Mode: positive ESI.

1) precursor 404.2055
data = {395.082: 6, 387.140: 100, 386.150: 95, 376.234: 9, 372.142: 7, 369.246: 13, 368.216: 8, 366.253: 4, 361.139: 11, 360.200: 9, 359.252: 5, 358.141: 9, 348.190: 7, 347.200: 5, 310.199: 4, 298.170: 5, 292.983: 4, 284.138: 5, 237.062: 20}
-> Tentative composition C22H30NO6+. This scan alone may not settle the call. Much of the strong signal is not assigned to this ion. Elutes at 9.5 min.

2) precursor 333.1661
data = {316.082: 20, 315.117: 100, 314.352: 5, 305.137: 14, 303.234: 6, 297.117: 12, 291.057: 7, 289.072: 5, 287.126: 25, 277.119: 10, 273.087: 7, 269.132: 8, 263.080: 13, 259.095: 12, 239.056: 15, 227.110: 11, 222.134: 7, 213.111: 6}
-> Tentative composition C17H26NaO5+. This scan alone may not settle the call. Much of the strong signal is not assigned to this ion. Elutes at 9.5 min.

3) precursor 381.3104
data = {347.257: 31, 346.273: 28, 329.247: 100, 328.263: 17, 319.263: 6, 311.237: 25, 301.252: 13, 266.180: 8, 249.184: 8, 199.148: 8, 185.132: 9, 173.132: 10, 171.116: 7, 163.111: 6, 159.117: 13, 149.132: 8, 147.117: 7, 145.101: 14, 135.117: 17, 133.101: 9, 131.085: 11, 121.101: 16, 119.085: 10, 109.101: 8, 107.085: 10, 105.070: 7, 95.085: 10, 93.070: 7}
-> Neutral losses: H2O + NH3 to 346.273. Fragments with one fitting formula: 173.132 C13H17+, 171.116 C13H15+, 163.111 C11H15O+, 159.117 C12H15+, 149.132 C11H17+, 147.117 C11H15+, 145.101 C11H13+, 135.117 C10H15+, 133.101 C10H13+, 131.085 C10H11+, 121.101 C9H13+, 119.085 C9H11+, 109.101 C8H13+, 107.085 C8H11+, 105.070 C8H9+, 95.085 C7H11+, 93.070 C7H9+. Tentative formulas, best first: C22H41N2O3+ (score 0.12, explains 71%). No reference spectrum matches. Elutes at 9.6 min.

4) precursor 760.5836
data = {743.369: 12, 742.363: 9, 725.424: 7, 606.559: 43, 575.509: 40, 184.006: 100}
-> Tentatively the lipid PC 34:1 (C42H83NO8P, [M]+). Estimated probability 0.66. Elutes at 9.7 min.
Peak assignments: m/z 606.559 C35H77NO4P+

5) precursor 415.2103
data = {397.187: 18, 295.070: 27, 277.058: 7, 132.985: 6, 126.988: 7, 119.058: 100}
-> Tentative composition C24H31O6+. This scan alone may not settle the call. Much of the strong signal is not assigned to this ion. Elutes at 9.7 min.

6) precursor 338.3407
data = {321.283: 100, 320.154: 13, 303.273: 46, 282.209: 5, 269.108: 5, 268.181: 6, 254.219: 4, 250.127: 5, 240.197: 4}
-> The ion is C22H44NO+. This scan alone may not settle the call. Much of the strong signal is not assigned to this ion. Elutes at 9.8 min.

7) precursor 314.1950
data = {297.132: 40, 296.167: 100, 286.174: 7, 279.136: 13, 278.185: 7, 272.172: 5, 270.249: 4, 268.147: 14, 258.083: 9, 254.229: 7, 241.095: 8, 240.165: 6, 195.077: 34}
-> Tentative composition C16H28NO5+. The call may need more than this one scan. Much of the strong signal is not assigned to this ion. Elutes at 9.9 min.

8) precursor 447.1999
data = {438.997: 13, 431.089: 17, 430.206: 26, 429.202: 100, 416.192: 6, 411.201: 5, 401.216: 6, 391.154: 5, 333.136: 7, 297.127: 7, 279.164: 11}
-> The ion is C24H31O8+. This scan alone may not settle the call. Much of the strong signal is not assigned to this ion. Elutes at 9.9 min.

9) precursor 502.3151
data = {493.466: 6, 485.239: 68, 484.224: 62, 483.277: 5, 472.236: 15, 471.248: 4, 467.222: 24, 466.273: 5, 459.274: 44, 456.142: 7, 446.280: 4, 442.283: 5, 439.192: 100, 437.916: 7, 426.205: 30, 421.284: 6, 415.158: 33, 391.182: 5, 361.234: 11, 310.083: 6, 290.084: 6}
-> The ion is C29H44NO6+. This scan alone may not settle the call. Much of the strong signal is not assigned to this ion. Elutes at 9.9 min.

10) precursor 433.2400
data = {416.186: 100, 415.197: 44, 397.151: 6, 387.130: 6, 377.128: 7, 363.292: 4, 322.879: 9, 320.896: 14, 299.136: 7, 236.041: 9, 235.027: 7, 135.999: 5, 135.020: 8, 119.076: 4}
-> Tentative composition C24H34NO6+. What was isolated is the M+1 isotope of that ion. Elutes at 10.0 min.

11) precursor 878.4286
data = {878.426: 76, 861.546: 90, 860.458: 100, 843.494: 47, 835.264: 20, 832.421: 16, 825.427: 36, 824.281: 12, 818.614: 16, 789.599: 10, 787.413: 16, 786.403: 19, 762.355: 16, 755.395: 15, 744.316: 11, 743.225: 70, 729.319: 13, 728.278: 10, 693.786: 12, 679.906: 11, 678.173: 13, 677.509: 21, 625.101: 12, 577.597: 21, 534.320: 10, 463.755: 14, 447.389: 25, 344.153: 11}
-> Tentative composition C48H64NO14+. Another ion of the same compound would help confirm this. Much of the strong signal is not assigned to this ion. Elutes at 10.0 min.

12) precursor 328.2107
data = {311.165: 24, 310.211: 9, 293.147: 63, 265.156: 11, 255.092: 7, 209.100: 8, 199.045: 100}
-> The ion is C17H30NO5+. This scan alone may not settle the call. Much of the strong signal is not assigned to this ion. Elutes at 10.1 min.

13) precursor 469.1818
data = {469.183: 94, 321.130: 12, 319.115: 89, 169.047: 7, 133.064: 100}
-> C24H30NaO8+; most likely C24H30O8 as [M+Na]+. No structure assigned. Estimated probability 0.83. Elutes at 10.2 min.
Peak assignments: m/z 133.064 C9H9O+; m/z 169.047 C6H10NaO4+; m/z 319.115 C15H20NaO6+; m/z 321.130 C15H22NaO6+; m/z 469.183 precursor

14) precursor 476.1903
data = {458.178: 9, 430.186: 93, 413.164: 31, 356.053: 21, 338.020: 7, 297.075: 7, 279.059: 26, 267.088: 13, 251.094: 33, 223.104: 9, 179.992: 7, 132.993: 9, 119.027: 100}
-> Tentative composition C24H30NO9+. Estimated probability 0.61. Elutes at 10.3 min.
Peak assignments: m/z 251.094 C16H13NO2+•; m/z 267.088 C16H13NO3+•; m/z 279.059 C9H13NO9+•; m/z 297.075 C17H13O5+; m/z 430.186 C23H28NO7+; m/z 458.178 C24H28NO8+

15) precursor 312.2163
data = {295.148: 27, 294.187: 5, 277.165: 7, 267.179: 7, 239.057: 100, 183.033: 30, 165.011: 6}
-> The ion is C17H30NO4+. This scan alone may not settle the call. Much of the strong signal is not assigned to this ion. Elutes at 10.3 min.

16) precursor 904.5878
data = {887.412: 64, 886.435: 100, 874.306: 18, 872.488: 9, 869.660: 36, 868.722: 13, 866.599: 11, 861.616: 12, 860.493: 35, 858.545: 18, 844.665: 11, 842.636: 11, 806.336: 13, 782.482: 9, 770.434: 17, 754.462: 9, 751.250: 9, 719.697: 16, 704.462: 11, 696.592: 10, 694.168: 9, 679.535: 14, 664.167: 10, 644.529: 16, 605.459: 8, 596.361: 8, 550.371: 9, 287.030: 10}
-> Tentative composition C47H87NO13P+. Much of the strong signal is not assigned to this ion. Elutes at 10.3 min.

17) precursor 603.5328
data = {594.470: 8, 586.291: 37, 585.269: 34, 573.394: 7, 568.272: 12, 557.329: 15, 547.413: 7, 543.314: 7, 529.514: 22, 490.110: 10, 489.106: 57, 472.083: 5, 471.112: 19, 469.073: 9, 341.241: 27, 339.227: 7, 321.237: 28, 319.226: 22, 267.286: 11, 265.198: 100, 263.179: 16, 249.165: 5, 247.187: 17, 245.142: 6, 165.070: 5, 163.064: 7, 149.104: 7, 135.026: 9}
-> Tentative composition C39H71O4+. Much of the strong signal is not assigned to this ion. Elutes at 10.4 min.

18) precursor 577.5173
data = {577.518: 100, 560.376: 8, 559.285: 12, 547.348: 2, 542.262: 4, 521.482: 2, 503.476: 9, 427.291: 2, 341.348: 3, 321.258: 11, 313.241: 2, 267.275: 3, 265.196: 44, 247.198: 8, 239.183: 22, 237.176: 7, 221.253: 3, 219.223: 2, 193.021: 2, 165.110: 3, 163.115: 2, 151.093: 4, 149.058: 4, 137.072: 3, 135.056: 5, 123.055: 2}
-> The ion is C37H69O4+. This scan alone may not settle the call. Elutes at 10.5 min.

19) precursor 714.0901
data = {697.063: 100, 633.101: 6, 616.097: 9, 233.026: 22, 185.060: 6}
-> C36H28NO9S3+; most likely C36H24O9S3 as [M+NH4]+. No structure assigned. Estimated probability 0.75. Elutes at 10.5 min.
Structure candidates for C36H24O9S3 [M+NH4]+, most likely first: O=S1(=O)c2ccc(cc2)Oc2ccc(cc2)S(=O)(=O)c2ccc(cc2)Oc2ccc(cc2)S(=O)(=O)c2ccc(cc2)Oc2ccc1cc2, p=30%; O=S(=O)(c1ccc(Oc2ccccc2)cc1)c1ccc2c(c1)S(=O)(=O)c1cc(S(=O)(=O)c3ccc(Oc4ccccc4)cc3)ccc1O2 (in silico), p=3%; something else, p=67%
Peak assignments: m/z 185.060 C12H9O2+; m/z 233.026 C12H9O3S+; m/z 633.101 C36H25O7S2+; m/z 697.063 C36H25O9S3+

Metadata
Organism or sample type: Homo sapiens
Mass spectrometer: LTQ Orbitrap Velos
Study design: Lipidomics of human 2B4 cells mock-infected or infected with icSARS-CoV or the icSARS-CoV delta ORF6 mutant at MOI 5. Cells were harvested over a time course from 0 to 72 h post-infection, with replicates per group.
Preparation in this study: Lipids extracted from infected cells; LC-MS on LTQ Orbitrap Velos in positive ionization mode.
Sample metadata: strain: 2B4; dose: MOI 5; time: 60 h post-infection; treatment: icSARS-CoV infection; material: cells; method: lipidomics, positive ionization, LTQ Orbitrap Velos
Study: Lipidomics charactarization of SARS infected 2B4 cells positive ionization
Keywords: proteomics
Repository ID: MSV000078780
